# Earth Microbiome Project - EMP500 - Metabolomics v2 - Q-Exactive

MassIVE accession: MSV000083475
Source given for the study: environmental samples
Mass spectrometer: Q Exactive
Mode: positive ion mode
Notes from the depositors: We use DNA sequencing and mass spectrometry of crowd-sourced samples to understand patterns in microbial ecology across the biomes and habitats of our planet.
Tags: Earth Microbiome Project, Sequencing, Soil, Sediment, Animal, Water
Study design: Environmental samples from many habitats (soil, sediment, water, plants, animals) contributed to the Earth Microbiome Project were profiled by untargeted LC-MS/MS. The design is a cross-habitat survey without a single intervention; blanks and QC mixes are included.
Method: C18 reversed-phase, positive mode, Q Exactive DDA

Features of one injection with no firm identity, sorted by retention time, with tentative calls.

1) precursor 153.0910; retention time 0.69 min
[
55.0547[118] "C4H7+ (loss of C5H6O2)"
56.9652[186]
67.0545[120] "C5H7+ (loss of C4H6O2)"
79.0545[265] "C6H7+ (loss of C3H6O2)"
81.0701[202] "C6H9+ (loss of C3H4O2)"
82.0654[151]
83.0492[125] "C5H7O+ (loss of C4H6O)"
91.0541[131] "C7H7+ (loss of C2H6O2)"
93.0699[346] "C7H9+ (loss of C2H4O2)"
95.0491[769] "C6H7O+ (loss of C3H6O)"
96.0445[130]
97.0288[117] "C5H5O2+ (loss of C4H8)"
97.0478[207]
107.0855[447] "C8H11+ (loss of CH2O2)"
109.0648[245] "C7H9O+ (loss of C2H4O)"
109.0761[999]
110.0348[869]
111.0442[252] "C6H7O2+ (loss of C3H6)"
111.0805[633] "C7H11O+ (loss of C2H2O)"
111.9682[204]
125.0599[214] "C7H9O2+ (loss of C2H4)"
125.0711[202]
125.0962[101] "C8H13O+ (loss of CO)"
128.0452[250]
129.9790[154]
135.0804[338] "C9H11O+ (loss of H2O)"
136.0762[196]
153.0914[827] "C9H13O2+ (precursor)"
]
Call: Ion formula C9H13O2+; adduct and structure open.
Ranked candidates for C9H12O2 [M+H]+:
- CC1C(=O)C(C)C2C=CC1O2 (0.07)
- 4-methylbicyclo[2.2.2]octane-2,6-dione, CC12CCC(C(=O)C1)C(=O)C2 (0.03)
- 6,6-dimethylbicyclo[3.1.1]heptane-2,4-dione, CC1(C)C2CC1C(=O)CC2=O (0.03)
- other (0.87)

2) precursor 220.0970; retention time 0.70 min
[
57.0339[77] "C3H5O+"
64.0407[98]
70.0653[278] "C4H8N+"
73.0732[102]
84.0808[120] "C5H10N+"
87.9448[89]
90.0549[360] "C3H8NO2+"
105.0334[999] "C7H5O+"
116.0345[93] "C4H6NO3+"
120.0805[124] "C8H10N+"
150.0915[168] "C9H12NO+ (loss of C3H2O2)"
174.0776[169]
184.0969[201]
192.1016[171] "C11H14NO2+ (loss of CO)"
202.1060[148]
220.0955[733] "C12H14NO3+ (precursor)"
]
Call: Ion formula probably C12H14NO3+.

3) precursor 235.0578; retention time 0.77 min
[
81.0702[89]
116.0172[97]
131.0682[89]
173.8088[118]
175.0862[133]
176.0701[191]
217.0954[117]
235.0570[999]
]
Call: Ion formula C10H12NaO5+; adduct and structure open. This ion alone may not settle the call.

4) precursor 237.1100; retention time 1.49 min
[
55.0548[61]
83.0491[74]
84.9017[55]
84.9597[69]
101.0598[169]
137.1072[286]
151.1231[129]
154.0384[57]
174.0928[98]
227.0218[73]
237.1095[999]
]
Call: By mass alone: 101.0598 C5H9O2+, 83.0491 C5H7O+. No formula scored well. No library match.

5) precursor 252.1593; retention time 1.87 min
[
80.8735[36]
120.8662[36]
133.1599[35]
151.9438[37]
152.0582[57]
152.0707[138] "C8H10NO2+"
161.0598[202]
178.0859[112] "C10H12NO2+ (loss of C4H10O)"
178.1955[45]
190.1228[118] "C12H16NO+ (loss of C2H6O2)"
193.0862[499] "C11H13O3+ (loss of C3H9N)"
206.1174[58] "C12H16NO2+ (loss of C2H6O)"
220.1078[326]
252.1595[999] "C14H22NO3+ (precursor)"
]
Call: Ion formula probably C14H22NO3+.

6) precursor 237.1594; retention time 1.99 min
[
55.0545[45] "C4H7+"
56.9652[46]
101.0602[29] "C5H9O2+"
105.0335[58] "C7H5O+"
113.0594[36] "C6H9O2+"
123.0551[140] "C6H7N2O+"
137.1070[85] "C8H13N2+"
151.1225[26] "C9H15N2+ (loss of C4H6O2)"
191.1043[31]
215.8663[27]
227.0222[32]
237.1597[999] "C13H21N2O2+ (precursor)"
]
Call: Ion formula probably C13H21N2O2+.

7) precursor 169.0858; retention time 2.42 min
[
67.0544[97] "C5H7+"
71.0493[57] "C4H7O+ (loss of C5H6O2)"
79.0543[275] "C6H7+ (loss of C3H6O3)"
81.0700[484] "C6H9+ (loss of C3H4O3)"
93.0698[99] "C7H9+ (loss of C2H4O3)"
95.0490[75] "C6H7O+ (loss of C3H6O2)"
95.0854[848] "C7H11+ (loss of C2H2O3)"
97.0646[161] "C6H9O+ (loss of C3H4O2)"
99.0438[148] "C5H7O2+ (loss of C4H6O)"
100.1120[999]
105.0696[206] "C8H9+ (loss of CH2O2 + H2O)"
107.0854[78] "C8H11+ (loss of CH2O3)"
109.0646[261] "C7H9O+ (loss of C2H4O2)"
109.1010[104]
111.0438[102] "C6H7O2+ (loss of C3H6O)"
111.0800[162] "C7H11O+ (loss of C2H2O2)"
113.0593[104] "C6H9O2+ (loss of C3H4O)"
123.0803[811] "C8H11O+ (loss of CH2O2)"
123.1167[285]
125.0303[86]
125.0596[303] "C7H9O2+ (loss of C2H4O)"
134.0360[79]
141.0541[89] "C7H9O3+ (loss of C2H4)"
141.0908[86] "C8H13O2+ (loss of CO)"
142.1335[149]
143.0703[72] "C7H11O3+ (loss of C2H2)"
151.0752[207] "C9H11O2+ (loss of H2O)"
151.1111[68]
]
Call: Ion formula C9H13O3+; adduct and structure open.

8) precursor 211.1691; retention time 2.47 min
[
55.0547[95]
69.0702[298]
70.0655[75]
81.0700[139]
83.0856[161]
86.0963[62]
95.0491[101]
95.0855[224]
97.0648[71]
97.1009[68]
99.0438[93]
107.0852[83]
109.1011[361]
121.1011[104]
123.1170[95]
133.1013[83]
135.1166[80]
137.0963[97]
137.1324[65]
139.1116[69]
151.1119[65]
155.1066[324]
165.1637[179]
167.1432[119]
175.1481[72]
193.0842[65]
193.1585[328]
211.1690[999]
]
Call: Precursor loses H2O to 193.1585, 2 H2O to 175.1481, CH2O2 to 165.1637, C4H8 to 155.1066. By mass alone: 167.1432 C11H19O+, 165.1637 C12H21+, 155.1066 C9H15O2+, 151.1119 C10H15O+, 139.1116 C9H15O+, 137.1324 C10H17+, 137.0963 C9H13O+, 135.1166 C10H15+, 123.1170 C9H15+, 109.1011 C8H13+, 107.0852 C8H11+, 99.0438 C5H7O2+, 97.1009 C7H13+, 97.0648 C6H9O+, 95.0855 C7H11+, 95.0491 C6H7O+, 83.0856 C6H11+, 81.0700 C6H9+, 69.0702 C5H9+, 55.0547 C4H7+. No formula scored well. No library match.

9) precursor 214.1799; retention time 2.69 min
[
55.0547[126] "C4H7+"
60.0560[107]
67.0547[95] "C5H7+"
83.0857[68] "C6H11+"
84.0809[113] "C5H10N+"
84.0889[59]
95.0854[128] "C7H11+"
98.0348[379]
100.0756[68] "C5H10NO+"
101.0597[91] "C5H9O2+"
108.0524[56]
109.1012[129] "C8H13+"
112.0505[81]
112.0757[215] "C6H10NO+"
114.0661[570]
114.1277[93] "C7H16N+"
126.1276[986] "C8H16N+ (loss of C4H8O2)"
154.1225[134] "C9H16NO+ (loss of C3H8O)"
155.1065[411] "C9H15O2+ (loss of C3H9N)"
164.0788[101]
168.0736[212]
168.1499[144]
172.1326[55] "C9H18NO2+ (loss of C3H6)"
196.0937[121]
196.1446[999]
196.1699[75] "C12H22NO+ (loss of H2O)"
197.1287[62]
214.1798[479] "C12H24NO2+ (precursor)"
]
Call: Ion formula C12H24NO2+; adduct and structure open.

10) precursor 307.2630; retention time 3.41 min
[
55.0548[89] "C4H7+"
67.0546[64] "C5H7+"
69.0702[49] "C5H9+"
71.0858[120] "C5H11+"
81.0700[247] "C6H9+"
83.0492[154] "C5H7O+"
85.0649[74] "C5H9O+"
93.0700[95] "C7H9+"
95.0855[198] "C7H11+"
99.0440[56] "C5H7O2+"
99.0804[137] "C6H11O+"
107.0855[111] "C8H11+"
109.0649[63] "C7H9O+"
109.1012[129] "C8H13+"
111.0804[93] "C7H11O+"
119.0854[62] "C9H11+"
121.0646[54] "C8H9O+"
121.1011[88]
123.0805[56] "C8H11O+"
123.1169[49] "C9H15+"
125.0962[51] "C8H13O+"
133.1010[48] "C10H13+"
135.0801[47] "C9H11O+"
135.1167[70] "C10H15+"
137.0457[999]
153.1272[49] "C10H17O+"
289.1758[79]
307.2629[60] "C20H35O2+ (precursor)"
]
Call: Ion C20H35O2+, likely [M+H]+ of C20H34O2; structure open.

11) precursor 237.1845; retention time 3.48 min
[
67.0545[158] "C5H7+"
69.0702[121] "C5H9+"
81.0699[379] "C6H9+"
83.0856[130] "C6H11+"
93.0699[193] "C7H9+"
95.0491[164] "C6H7O+"
95.0854[999] "C7H11+"
97.1010[108] "C7H13+"
107.0855[251] "C8H11+"
109.0647[149] "C7H9O+"
109.1011[612] "C8H13+"
121.1010[390]
123.1168[245] "C9H15+"
131.0855[143]
135.0803[153] "C9H11O+"
135.1168[113] "C10H15+"
137.1325[146] "C10H17+"
151.1120[109] "C10H15O+ (loss of C5H10O)"
159.1164[124] "C12H15+ (loss of C3H10O2)"
177.1270[326] "C12H17O+ (loss of C3H8O)"
177.1636[153] "C13H21+ (loss of C2H4O2)"
191.0852[134]
191.1424[164] "C13H19O+ (loss of C2H6O)"
209.0966[119]
219.0801[243]
219.1379[190]
219.1733[133] "C15H23O+ (loss of H2O)"
237.1830[425] "C15H25O2+ (precursor)"
]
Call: Ion C15H25O2+, likely [M+H]+ of C15H24O2; structure open.

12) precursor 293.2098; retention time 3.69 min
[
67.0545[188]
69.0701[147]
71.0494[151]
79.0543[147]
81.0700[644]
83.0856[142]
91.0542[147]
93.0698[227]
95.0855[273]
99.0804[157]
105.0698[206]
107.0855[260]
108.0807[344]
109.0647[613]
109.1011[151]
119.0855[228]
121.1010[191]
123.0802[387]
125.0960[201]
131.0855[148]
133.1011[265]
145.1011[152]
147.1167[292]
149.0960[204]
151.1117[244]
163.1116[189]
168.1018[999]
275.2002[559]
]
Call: Precursor loses H2O to 275.2002. By mass alone: 163.1116 C11H15O+, 151.1117 C10H15O+, 149.0960 C10H13O+, 147.1167 C11H15+, 145.1011 C11H13+, 133.1011 C10H13+, 131.0855 C10H11+, 125.0960 C8H13O+, 123.0802 C8H11O+, 119.0855 C9H11+, 109.1011 C8H13+, 109.0647 C7H9O+, 107.0855 C8H11+, 105.0698 C8H9+, 99.0804 C6H11O+, 95.0855 C7H11+, 93.0698 C7H9+, 91.0542 C7H7+, 83.0856 C6H11+, 81.0700 C6H9+, 79.0543 C6H7+, 71.0494 C4H7O+, 69.0701 C5H9+, 67.0545 C5H7+. No formula scored well. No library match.

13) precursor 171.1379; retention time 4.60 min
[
55.0183[41] "C3H3O+"
55.0547[481] "C4H7+"
67.0546[74] "C5H7+"
69.0338[80] "C4H5O+"
69.0702[88] "C5H9+"
79.0544[57] "C6H7+ (loss of C4H12O2)"
81.0700[87] "C6H9+ (loss of C4H10O2)"
83.0493[27]
83.0856[492] "C6H11+ (loss of C4H8O2)"
93.0701[20]
97.1012[999] "C7H13+ (loss of C3H6O2)"
107.0855[128] "C8H11+ (loss of C2H8O2)"
125.0961[503] "C8H13O+ (loss of C2H6O)"
129.0699[24]
143.0854[60]
143.1064[23]
156.0934[65]
171.1377[44] "C10H19O2+ (precursor)"
]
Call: Tentatively the lipid FA 8:1 ethyl ester (C10H18O2, [M+H]+).

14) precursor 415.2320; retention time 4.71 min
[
55.0547[273] "C4H7+"
67.0546[133] "C5H7+"
69.0702[152] "C5H9+"
79.0545[165] "C6H7+"
81.0701[282] "C6H9+"
83.0856[338] "C6H11+"
93.0700[186] "C7H9+"
95.0855[267] "C7H11+"
97.1013[772] "C7H13+"
105.0700[148] "C8H9+"
107.0854[386] "C8H11+"
109.1011[307] "C8H13+"
119.0855[316] "C9H11+"
121.1013[223]
125.0960[999] "C8H13O+"
127.1119[127] "C8H15O+"
133.1013[159] "C10H13+"
135.0806[167] "C9H11O+"
145.1011[243] "C11H13+"
147.1171[154] "C11H15+"
157.1012[134] "C12H13+"
159.1170[157] "C12H15+"
189.1119[669] "C9H17O4+"
227.1267[226] "C12H19O4+"
296.2589[133]
367.2997[192]
379.3005[183]
397.3106[307]
]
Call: Ion formula C21H35O8+; adduct and structure open. This scan alone may not settle the call.

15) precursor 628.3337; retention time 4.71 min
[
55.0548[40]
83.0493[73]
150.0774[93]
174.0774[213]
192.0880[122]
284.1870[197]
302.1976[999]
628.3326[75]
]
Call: By mass alone: 174.0774 C8H8N5+, 150.0774 C6H8N5+, 83.0493 C5H7O+. Ranked ion formulas (unconfirmed): C32H46N5O8+ (score 0.28, explains 92%). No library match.

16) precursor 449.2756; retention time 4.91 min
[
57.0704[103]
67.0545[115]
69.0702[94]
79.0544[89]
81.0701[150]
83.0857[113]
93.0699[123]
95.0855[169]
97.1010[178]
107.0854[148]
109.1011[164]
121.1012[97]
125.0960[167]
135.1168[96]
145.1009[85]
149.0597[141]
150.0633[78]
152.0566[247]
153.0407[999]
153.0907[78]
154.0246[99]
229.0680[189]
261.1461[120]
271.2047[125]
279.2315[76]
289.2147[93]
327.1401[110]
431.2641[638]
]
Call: Precursor loses H2O to 431.2641. Ranked ion formulas (unconfirmed): C23H37N4O5+ (score 0.63, explains 77%). Top candidate: [M+H]+ of C23H36N4O5. Assuming C23H37N4O5+: fragments: 431.2641 C23H35N4O4+, 279.2315 C18H31O2+, 271.2047 C19H27O+, 154.0246 C5H4N3O3+, 153.0907 C9H13O2+, 153.0407 C5H5N4O2+, 149.0597 C9H9O2+, 145.1009 C11H13+, 135.1168 C10H15+, 125.0960 C8H13O+, 109.1011 C8H13+, 107.0854 C8H11+, 97.1010 C7H13+, 95.0855 C7H11+, 93.0699 C7H9+, 83.0857 C6H11+, 81.0701 C6H9+, 79.0544 C6H7+, 69.0702 C5H9+, 67.0545 C5H7+, 57.0704 C4H9+. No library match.

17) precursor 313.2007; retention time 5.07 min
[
55.0547[499] "C4H7+"
57.0702[294] "C4H9+"
67.0544[640] "C5H7+"
69.0701[403] "C5H9+"
81.0701[760] "C6H9+"
83.0854[390] "C6H11+"
85.1011[452] "C6H13+"
93.0695[487] "C7H9+"
95.0856[823] "C7H11+"
97.1011[902] "C7H13+"
99.0803[233] "C6H11O+"
105.0696[365] "C8H9+"
107.0854[549] "C8H11+"
109.1011[407] "C8H13+"
113.0961[577] "C7H13O+"
119.0853[427] "C9H11+"
121.1010[477]
123.0805[245] "C8H11O+"
125.0960[999] "C8H13O+"
133.1009[454] "C10H13+"
145.1003[245] "C11H13+"
147.1166[256] "C11H15+"
159.1167[231] "C12H15+"
189.1124[622] "C9H17O4+"
272.1032[231]
277.1831[231]
277.2166[414]
298.0475[453]
]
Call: Ion formula probably C17H29O5+. This scan alone may not settle the call.

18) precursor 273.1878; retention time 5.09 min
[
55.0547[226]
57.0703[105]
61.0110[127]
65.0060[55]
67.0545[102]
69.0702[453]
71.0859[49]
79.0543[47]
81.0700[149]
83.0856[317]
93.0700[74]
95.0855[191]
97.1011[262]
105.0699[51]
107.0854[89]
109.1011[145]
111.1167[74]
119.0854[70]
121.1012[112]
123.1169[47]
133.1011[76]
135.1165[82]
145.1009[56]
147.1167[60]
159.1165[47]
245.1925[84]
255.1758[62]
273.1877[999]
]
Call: Precursor loses CO to 245.1925. Ranked ion formulas (unconfirmed): C15H29O2S+ (score 0.89, explains 97%). Assuming C15H29O2S+: peaks explained: 245.1925 C14H29OS+, 159.1165 C12H15+, 147.1167 C11H15+, 145.1009 C11H13+, 135.1165 C10H15+, 133.1011 C10H13+, 123.1169 C9H15+, 119.0854 C9H11+, 111.1167 C8H15+, 109.1011 C8H13+, 107.0854 C8H11+, 105.0699 C8H9+, 97.1011 C7H13+, 95.0855 C7H11+, 93.0700 C7H9+, 83.0856 C6H11+, 81.0700 C6H9+, 79.0543 C6H7+, 71.0859 C5H11+, 69.0702 C5H9+, 67.0545 C5H7+, 65.0060 CH5OS+, 61.0110 C2H5S+, 57.0703 C4H9+, 55.0547 C4H7+. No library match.

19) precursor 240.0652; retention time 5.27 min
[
55.0184[12]
55.0547[13]
65.9437[10]
69.0701[19]
71.0858[13]
81.0699[21]
93.0700[14]
95.0492[11]
95.0855[37]
96.0890[16]
97.1010[13]
105.0334[385] "C7H5O+"
109.1009[14]
120.0890[12]
127.1699[13]
162.0184[256]
170.1037[14]
193.8498[11]
198.1341[18]
212.2093[19]
222.1573[14]
240.0654[999] "C14H10NO3+ (precursor)"
]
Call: Ion C14H10NO3+, likely [M+H]+ of C14H9NO3; structure open.
Ranked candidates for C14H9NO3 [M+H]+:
- 6-Benzoyl-2(3H)-benzoxazolone, O=C(c1ccccc1)c1ccc2nc(O)oc2c1 (0.15)
- other (0.85)
